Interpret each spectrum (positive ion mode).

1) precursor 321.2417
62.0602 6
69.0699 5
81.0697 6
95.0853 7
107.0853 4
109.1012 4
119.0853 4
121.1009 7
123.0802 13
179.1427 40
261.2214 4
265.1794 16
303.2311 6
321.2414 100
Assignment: A weak lead: FA 20:4;O, C20H32O3, [M+H]+. Retention time: 6.6 min.
Peaks:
  69.0699 = C5H9+
  81.0697 = C6H9+
  95.0853 = C7H11+
  107.0853 = C8H11+
  109.1012 = C8H13+
  119.0853 = C9H11+
  121.1009 = C9H13+
  123.0802 = C8H11O+ (C12H22O2 lost)
  179.1427 = C12H19O+ (C8H14O2 lost)
  261.2214 = C18H29O+ (C2H4O2 lost)
  265.1794 = C16H25O3+ (C4H8 lost)
  303.2311 = C20H31O2+ (H2O lost)
  321.2414 = precursor

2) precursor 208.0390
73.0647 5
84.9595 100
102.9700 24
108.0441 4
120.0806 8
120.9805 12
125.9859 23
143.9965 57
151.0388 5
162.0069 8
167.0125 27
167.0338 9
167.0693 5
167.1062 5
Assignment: Probably not a sample metabolite as such: calcium adduct ion, CaC7H10N3O2+. A better scan would help confirm this. Retention time: 7.0 min.

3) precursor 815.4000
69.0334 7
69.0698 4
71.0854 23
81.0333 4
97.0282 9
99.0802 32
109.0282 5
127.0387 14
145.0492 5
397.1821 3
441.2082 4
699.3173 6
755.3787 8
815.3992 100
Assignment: Ion C38H64NaO17+, likely [M+Na]+ of C38H64O17; structure open. Another ion of the same compound would help confirm this. Retention time: 6.9 min.
Peaks:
  69.0334 = C4H5O+
  69.0698 = C5H9+
  71.0854 = C5H11+
  81.0333 = C5H5O+
  97.0282 = C5H5O2+
  99.0802 = C6H11O+
  109.0282 = C6H5O2+
  127.0387 = C6H7O3+
  145.0492 = C6H9O4+
  397.1821 = C18H30NaO8+
  441.2082 = C20H34NaO9+
  699.3173 = C32H52NaO15+ (C6H12O2 lost)
  755.3787 = C36H60NaO15+ (C2H4O2 lost)
  815.3992 = precursor

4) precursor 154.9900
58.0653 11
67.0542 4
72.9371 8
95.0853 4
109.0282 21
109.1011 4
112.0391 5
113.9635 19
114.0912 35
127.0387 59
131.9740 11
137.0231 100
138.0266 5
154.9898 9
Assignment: Probably not a sample metabolite as such: iron adduct ion, FeC4H7N2O+. A better scan would help confirm this. Retention time: 6.6 min.

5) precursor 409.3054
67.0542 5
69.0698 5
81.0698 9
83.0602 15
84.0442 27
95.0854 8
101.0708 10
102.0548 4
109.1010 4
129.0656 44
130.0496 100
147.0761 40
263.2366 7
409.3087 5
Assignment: A weak lead: FA 18:2 amide of glutamine, C23H40N2O4, [M+H]+. Retention time: 6.7 min.
Peaks:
  67.0542 = C5H7+
  69.0698 = C5H9+
  81.0698 = C6H9+
  83.0602 = C4H7N2+
  84.0442 = C4H6NO+
  95.0854 = C7H11+
  101.0708 = C4H9N2O+
  102.0548 = C4H8NO2+
  129.0656 = C5H9N2O2+
  130.0496 = C5H8NO3+
  147.0761 = C5H11N2O3+
  263.2366 = C18H31O+ (C5H10N2O3 lost)
  409.3087 = precursor

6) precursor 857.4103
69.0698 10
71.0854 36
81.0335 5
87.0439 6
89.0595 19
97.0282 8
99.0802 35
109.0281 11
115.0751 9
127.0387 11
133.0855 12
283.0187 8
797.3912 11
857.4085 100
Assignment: Tentative composition C40H66NaO18+. Another ion of the same compound would help confirm this. Retention time: 7.0 min.
Peaks:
  69.0698 = C5H9+
  71.0854 = C5H11+
  81.0335 = C5H5O+
  87.0439 = C4H7O2+
  89.0595 = C4H9O2+
  97.0282 = C5H5O2+
  99.0802 = C6H11O+
  109.0281 = C6H5O2+
  115.0751 = C6H11O2+
  127.0387 = C6H7O3+
  133.0855 = C6H13O3+
  797.3912 = C38H62NaO16+ (C2H4O2 lost)
  857.4085 = precursor

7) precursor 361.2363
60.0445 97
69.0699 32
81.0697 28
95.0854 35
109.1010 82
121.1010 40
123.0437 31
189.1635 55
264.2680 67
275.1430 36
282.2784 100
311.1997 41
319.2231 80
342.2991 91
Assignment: Ion C22H33O4+, likely [M+H]+ of C22H32O4; structure open. Retention time: 6.6 min.
Peaks:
  69.0699 = C5H9+
  81.0697 = C6H9+
  95.0854 = C7H11+
  109.1010 = C8H13+
  121.1010 = C9H13+
  123.0437 = C7H7O2+
  189.1635 = C14H21+ (C8H12O4 lost)
  311.1997 = C21H27O2+ (CH6O2 lost)
Structure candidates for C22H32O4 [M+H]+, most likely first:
  Guignardone Y, COC1CC(O)C2=C(CC3C(C(C)=CCC=C(C)C)CCC3(C)O2)C1=O, p=0.18
  something else, p=0.82

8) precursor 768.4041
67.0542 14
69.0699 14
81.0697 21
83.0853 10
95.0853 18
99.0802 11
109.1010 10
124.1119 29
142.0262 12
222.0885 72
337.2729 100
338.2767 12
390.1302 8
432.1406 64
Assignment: By mass alone: 124.1119 C8H14N+, 109.1010 C8H13+, 99.0802 C6H11O+, 95.0853 C7H11+, 83.0853 C6H11+, 81.0697 C6H9+, 69.0699 C5H9+, 67.0542 C5H7+. Retention time: 6.6 min.

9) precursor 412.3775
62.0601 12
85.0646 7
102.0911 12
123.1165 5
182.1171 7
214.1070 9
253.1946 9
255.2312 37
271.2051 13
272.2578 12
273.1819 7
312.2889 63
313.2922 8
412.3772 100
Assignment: Ion C25H50NO3+, likely [M+H]+ of C25H49NO3; structure open. Retention time: 6.7 min.
Peaks:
  62.0601 = C2H8NO+
  85.0646 = C5H9O+
  102.0911 = C5H12NO+
  123.1165 = C9H15+
  182.1171 = C10H16NO2+
  255.2312 = C16H31O2+ (C9H19NO lost)
  272.2578 = C16H34NO2+ (C9H16O lost)
  312.2889 = C19H38NO2+ (C6H12O lost)
  412.3772 = precursor
Structure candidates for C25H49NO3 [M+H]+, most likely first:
  CCCCCCCCCCCCCC(=O)OCCN1C(C)(C)CC(O)CC1(C)C (in silico), p=0.19
  something else, p=0.81

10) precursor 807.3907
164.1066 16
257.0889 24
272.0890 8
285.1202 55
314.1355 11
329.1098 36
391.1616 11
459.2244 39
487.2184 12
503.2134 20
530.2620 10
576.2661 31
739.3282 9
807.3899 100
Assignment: Precursor loses C5H8 to 739.3282. By mass alone: 164.1066 C10H14NO+. Retention time: 6.8 min.

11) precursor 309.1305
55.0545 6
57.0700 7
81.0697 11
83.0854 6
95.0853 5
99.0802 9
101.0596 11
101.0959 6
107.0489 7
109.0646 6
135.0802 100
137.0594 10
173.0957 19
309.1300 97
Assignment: Tentative composition C14H22NaO6+. A better scan would help confirm this. Retention time: 6.7 min.
Peaks:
  55.0545 = C4H7+
  57.0700 = C4H9+
  81.0697 = C6H9+
  83.0854 = C6H11+
  95.0853 = C7H11+
  99.0802 = C6H11O+
  101.0596 = C5H9O2+
  101.0959 = C6H13O+
  107.0489 = C7H7O+
  109.0646 = C7H9O+
  135.0802 = C9H11O+ (C5H11NaO5 lost)
  137.0594 = C8H9O2+ (C6H13NaO4 lost)
  173.0957 = C12H13O+ (C2H9NaO5 lost)
  309.1300 = precursor

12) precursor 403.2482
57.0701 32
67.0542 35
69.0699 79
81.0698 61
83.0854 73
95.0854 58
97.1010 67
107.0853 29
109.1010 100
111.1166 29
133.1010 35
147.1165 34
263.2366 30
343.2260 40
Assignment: Ion C24H35O5+, likely [M+H]+ of C24H34O5; structure open. Another ion of the same compound would help confirm this. Retention time: 6.7 min.
Peaks:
  57.0701 = C4H9+
  67.0542 = C5H7+
  69.0699 = C5H9+
  81.0698 = C6H9+
  83.0854 = C6H11+
  95.0854 = C7H11+
  97.1010 = C7H13+
  107.0853 = C8H11+
  109.1010 = C8H13+
  111.1166 = C8H15+
  133.1010 = C10H13+
  147.1165 = C11H15+
  263.2366 = C18H31O+ (C6H4O4 lost)
  343.2260 = C22H31O3+ (C2H4O2 lost)

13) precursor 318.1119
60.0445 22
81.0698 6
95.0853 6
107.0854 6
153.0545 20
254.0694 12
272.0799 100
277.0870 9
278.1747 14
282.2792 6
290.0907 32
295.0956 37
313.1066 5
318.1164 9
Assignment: By mass alone: 153.0545 C8H9O3+, 107.0854 C8H11+, 95.0853 C7H11+, 81.0698 C6H9+, 60.0445 C2H6NO+. Retention time: 6.6 min.

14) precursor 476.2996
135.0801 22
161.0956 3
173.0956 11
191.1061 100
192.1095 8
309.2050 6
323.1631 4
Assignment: Likely CCCCOCCOCC(O)COc1ccc(C(C)(C)c2ccc(OCC3CO3)cc2)cc1 (C27H38O6, [M+NH4]+). Class: Benzene and substituted derivatives. Retention time: 6.7 min.
Peaks:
  135.0801 = C9H11O+
  173.0956 = C12H13O+
  191.1061 = C12H15O2+
  309.2050 = C18H29O4+ (C9H13NO2 lost)
Structure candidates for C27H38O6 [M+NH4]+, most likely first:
  CCCCOCCOCC(O)COc1ccc(C(C)(C)c2ccc(OCC3CO3)cc2)cc1, p=0.78
  something else, p=0.22

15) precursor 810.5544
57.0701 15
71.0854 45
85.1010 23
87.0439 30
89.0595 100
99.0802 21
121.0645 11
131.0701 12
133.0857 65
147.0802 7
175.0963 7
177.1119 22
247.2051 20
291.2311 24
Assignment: [M+NH4]+ of C41H76O14; a weak lead is CCCCCCCCCc1ccc(OCCOCCOCCOCCOCCOCCOCCOCCOCCOCCOCCOCCOCCO)cc1 or something close to it. Retention time: 7.0 min.
Peaks:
  57.0701 = C4H9+
  71.0854 = C5H11+
  85.1010 = C6H13+
  87.0439 = C4H7O2+
  89.0595 = C4H9O2+
  99.0802 = C6H11O+
  121.0645 = C8H9O+
  131.0701 = C6H11O3+
  133.0857 = C6H13O3+
  147.0802 = C10H11O+
  175.0963 = C8H15O4+
  177.1119 = C8H17O4+
  247.2051 = C17H27O+
  291.2311 = C19H31O2+
Structure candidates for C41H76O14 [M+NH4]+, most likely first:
  CCCCCCCCCc1ccc(OCCOCCOCCOCCOCCOCCOCCOCCOCCOCCOCCOCCOCCO)cc1, p=0.23
  CCCCCCC(C)(C)c1ccc(OCCOCCOCCOCCOCCOCCOCCOCCOCCOCCOCCOCCOCCO)cc1, p=0.05
  CCC(C)CCC(CC)c1ccc(OCCOCCOCCOCCOCCOCCOCCOCCOCCOCCOCCOCCOCCO)cc1, p=0.05
  CCCCCC(C)(CC)c1ccc(OCCOCCOCCOCCOCCOCCOCCOCCOCCOCCOCCOCCOCCO)cc1, p=0.03
  something else, p=0.64

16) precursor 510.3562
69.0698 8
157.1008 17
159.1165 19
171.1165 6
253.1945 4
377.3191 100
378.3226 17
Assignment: Tentative composition C32H48NO4+. Retention time: 6.8 min.
Peaks:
  69.0698 = C5H9+
  157.1008 = C12H13+
  159.1165 = C12H15+
  171.1165 = C13H15+
  377.3191 = C28H41+ (C4H7NO4 lost)

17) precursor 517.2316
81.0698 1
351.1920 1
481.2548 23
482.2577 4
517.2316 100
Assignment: Ion C27H39ClNaO6+, likely [M+Na]+ of C27H39ClO6; structure open. Retention time: 6.6 min.
Peaks:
  481.2548 = C27H38NaO6+ (HCl lost)
  517.2316 = precursor

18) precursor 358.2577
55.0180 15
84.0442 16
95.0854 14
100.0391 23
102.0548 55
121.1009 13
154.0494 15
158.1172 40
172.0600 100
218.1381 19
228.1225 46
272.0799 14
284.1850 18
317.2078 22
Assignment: Tentative composition C19H36NO5+. Retention time: 7.0 min.
Peaks:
  55.0180 = C3H3O+
  84.0442 = C4H6NO+
  95.0854 = C7H11+
  100.0391 = C4H6NO2+
  102.0548 = C4H8NO2+
  121.1009 = C9H13+
  154.0494 = C7H8NO3+
  158.1172 = C8H16NO2+
  172.0600 = C7H10NO4+ (C12H26O lost)
  218.1381 = C10H20NO4+ (C9H16O lost)
  228.1225 = C11H18NO4+ (C8H18O lost)
  284.1850 = C15H26NO4+ (C4H10O lost)

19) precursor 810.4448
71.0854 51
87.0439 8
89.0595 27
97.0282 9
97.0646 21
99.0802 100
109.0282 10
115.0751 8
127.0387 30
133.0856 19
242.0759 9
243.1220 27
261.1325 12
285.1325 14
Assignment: Ion C38H68NO17+, likely [M+NH4]+ of C38H64O17; structure open. Class: Saccharolipids. Retention time: 6.9 min.
Peaks:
  71.0854 = C5H11+
  87.0439 = C4H7O2+
  89.0595 = C4H9O2+
  97.0282 = C5H5O2+
  97.0646 = C6H9O+
  99.0802 = C6H11O+
  109.0282 = C6H5O2+
  115.0751 = C6H11O2+
  127.0387 = C6H7O3+
  133.0856 = C6H13O3+
  243.1220 = C12H19O5+
  261.1325 = C12H21O6+
  285.1325 = C14H21O6+

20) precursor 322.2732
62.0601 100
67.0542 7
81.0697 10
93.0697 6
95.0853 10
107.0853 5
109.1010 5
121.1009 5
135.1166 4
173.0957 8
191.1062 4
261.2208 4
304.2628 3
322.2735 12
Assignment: A weak lead: NAE 18:3, C20H35NO2, [M+H]+. Retention time: 6.7 min.
Peaks:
  62.0601 = C2H8NO+
  67.0542 = C5H7+
  81.0697 = C6H9+
  93.0697 = C7H9+
  95.0853 = C7H11+
  107.0853 = C8H11+
  109.1010 = C8H13+
  121.1009 = C9H13+
  173.0957 = C12H13O+ (C8H23NO lost)
  322.2735 = precursor

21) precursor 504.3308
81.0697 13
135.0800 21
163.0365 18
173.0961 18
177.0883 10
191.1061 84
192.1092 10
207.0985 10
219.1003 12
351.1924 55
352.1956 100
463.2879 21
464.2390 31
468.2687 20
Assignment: Tentative composition C29H46NO6+. A better scan would help confirm this. Some main peaks are unassigned, so the spectrum may be mixed. Retention time: 6.7 min.

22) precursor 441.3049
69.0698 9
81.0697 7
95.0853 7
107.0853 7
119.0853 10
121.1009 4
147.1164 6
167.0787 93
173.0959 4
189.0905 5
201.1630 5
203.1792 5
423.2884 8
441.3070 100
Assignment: By mass alone: 147.1164 C11H15+, 119.0853 C9H11+, 107.0853 C8H11+, 95.0853 C7H11+, 81.0697 C6H9+, 69.0698 C5H9+. Retention time: 6.8 min.

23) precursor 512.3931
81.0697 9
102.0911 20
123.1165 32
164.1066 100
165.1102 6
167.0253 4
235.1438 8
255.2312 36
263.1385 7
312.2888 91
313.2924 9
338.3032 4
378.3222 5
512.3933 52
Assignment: Ion C29H54NO6+, likely [M+H]+ of C29H53NO6; structure open. A better scan would help confirm this. Retention time: 6.9 min.
Peaks:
  81.0697 = C6H9+
  102.0911 = C5H12NO+
  123.1165 = C9H15+
  164.1066 = C10H14NO+
  255.2312 = C16H31O2+
  312.2888 = C19H38NO2+
  512.3933 = precursor
Structure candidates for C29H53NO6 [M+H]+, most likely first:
  CCCCCCCCCCCCCC(=O)OCCN1C(C)(C)CC(OC(=O)CCC(=O)O)CC1(C)C (in silico), p=0.13
  something else, p=0.87

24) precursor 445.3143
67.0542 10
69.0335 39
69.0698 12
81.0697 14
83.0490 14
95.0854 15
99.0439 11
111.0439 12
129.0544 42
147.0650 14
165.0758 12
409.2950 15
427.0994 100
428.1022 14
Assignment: Composition C24H45O7+; not identified further. Retention time: 6.8 min.
Peaks:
  67.0542 = C5H7+
  69.0335 = C4H5O+
  69.0698 = C5H9+
  81.0697 = C6H9+
  83.0490 = C5H7O+
  95.0854 = C7H11+
  99.0439 = C5H7O2+
  111.0439 = C6H7O2+
  129.0544 = C6H9O3+
  147.0650 = C6H11O4+
  165.0758 = C6H13O5+
  409.2950 = C24H41O5+ (2 H2O lost)

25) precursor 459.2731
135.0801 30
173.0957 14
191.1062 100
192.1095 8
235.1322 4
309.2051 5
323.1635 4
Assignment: Likely CCCCOCCOCC(O)COc1ccc(C(C)(C)c2ccc(OCC3CO3)cc2)cc1 (C27H38O6, [M+H]+). Class: Benzene and substituted derivatives. Retention time: 6.7 min.
Peaks:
  135.0801 = C9H11O+
  173.0957 = C12H13O+
  191.1062 = C12H15O2+
  309.2051 = C18H29O4+ (C9H10O2 lost)
Structure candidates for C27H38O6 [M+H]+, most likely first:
  CCCCOCCOCC(O)COc1ccc(C(C)(C)c2ccc(OCC3CO3)cc2)cc1, p=0.71
  something else, p=0.29

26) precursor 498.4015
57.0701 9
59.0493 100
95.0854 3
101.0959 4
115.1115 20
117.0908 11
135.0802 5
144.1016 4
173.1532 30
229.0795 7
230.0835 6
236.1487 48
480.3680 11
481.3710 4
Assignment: By mass alone: 173.1532 C10H21O2+, 117.0908 C6H13O2+, 115.1115 C7H15O+, 59.0493 C3H7O+, 57.0701 C4H9+. Retention time: 6.6 min.

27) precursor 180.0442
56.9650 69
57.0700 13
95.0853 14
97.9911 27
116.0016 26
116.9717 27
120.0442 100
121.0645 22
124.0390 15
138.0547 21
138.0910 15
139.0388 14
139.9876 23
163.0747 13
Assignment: By mass alone: 57.0700 C4H9+. Retention time: 6.7 min.

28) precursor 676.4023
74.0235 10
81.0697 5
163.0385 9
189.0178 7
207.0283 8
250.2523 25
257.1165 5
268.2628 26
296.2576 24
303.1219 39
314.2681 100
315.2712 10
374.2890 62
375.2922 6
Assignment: Ranked ion formulas (unconfirmed): C37H58NO10+, score 0.14. By mass alone: 81.0697 C6H9+, 74.0235 C2H4NO2+. Retention time: 6.8 min.

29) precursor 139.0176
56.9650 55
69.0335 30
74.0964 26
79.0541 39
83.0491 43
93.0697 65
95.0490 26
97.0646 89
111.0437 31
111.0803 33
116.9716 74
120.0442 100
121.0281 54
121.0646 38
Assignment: Probably not a sample metabolite as such: calcium adduct ion, CaC4H7N2O+. A better scan would help confirm this. Retention time: 7.0 min.

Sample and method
Sample origin: Alternaria
MS platform: Q Exactive
Study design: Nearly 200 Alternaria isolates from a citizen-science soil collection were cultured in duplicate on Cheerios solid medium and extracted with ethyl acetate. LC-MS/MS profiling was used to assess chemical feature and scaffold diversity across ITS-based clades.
Time: 3 weeks
Method: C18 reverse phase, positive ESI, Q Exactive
Extract: ethyl acetate
Material: fungal culture extract
Title: Chemical and Genetic Fungal Diversity
Keywords: LCMS, ALTERNARIA
MassIVE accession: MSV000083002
